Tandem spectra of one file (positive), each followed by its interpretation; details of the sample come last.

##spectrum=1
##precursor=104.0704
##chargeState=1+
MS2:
56.049 ... 100 "C3H6N+"
57.034 ... 4 "C3H5O+"
58.065 ... 9 "C3H8N+"
61.011 ... 56
74.060 ... 6 "C3H8NO+"
104.071 ... 9 "C4H10NO2+ precursor"
Assignment: Ion C4H10NO2+, likely [M+H]+ of C4H9NO2; structure open. Confidence 0.86. It comes off at 1034 s. Energy setting: 50.
Structure candidates for C4H9NO2 [M+H]+, most likely first: 0.11 (3-aminooxetan-3-yl)methanol, NC1(CO)COC1; 0.89 none of these

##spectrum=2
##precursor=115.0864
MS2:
70.065 ... 100 "C4H8N+"
115.087 ... 7 "C5H11N2O+ precursor"
Assignment: Ion C5H11N2O+, likely [M+H]+ of C5H10N2O; structure open. Likely class: Carboxylic acids and derivatives. Confidence 0.83. It comes off at 1034 s. Energy setting: 50.
Structure candidates for C5H10N2O [M+H]+, most likely first: 0.32 prolinamide, NC(=O)C1CCCN1; 0.05 3-aminopiperidin-2-one, NC1CCCNC1=O; 0.63 none of these

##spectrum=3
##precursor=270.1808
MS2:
67.936 ... 70
84.081 ... 100 "C5H10N+"
98.060 ... 65 "C5H8NO+"
112.076 ... 84 "C6H10NO+"
126.981 ... 69
225.160 ... 79 "C12H21N2O2+"
Assignment: Composition C13H24N3O3+; not identified further. This scan alone may not settle the call. Confidence 0.91. It comes off at 1034 s. Energy setting: 50.

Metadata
Instrument: Thermo Orbitrap Exploris 240
Run type: pooled QC
This injection: material: Bacterial cells
Dataset: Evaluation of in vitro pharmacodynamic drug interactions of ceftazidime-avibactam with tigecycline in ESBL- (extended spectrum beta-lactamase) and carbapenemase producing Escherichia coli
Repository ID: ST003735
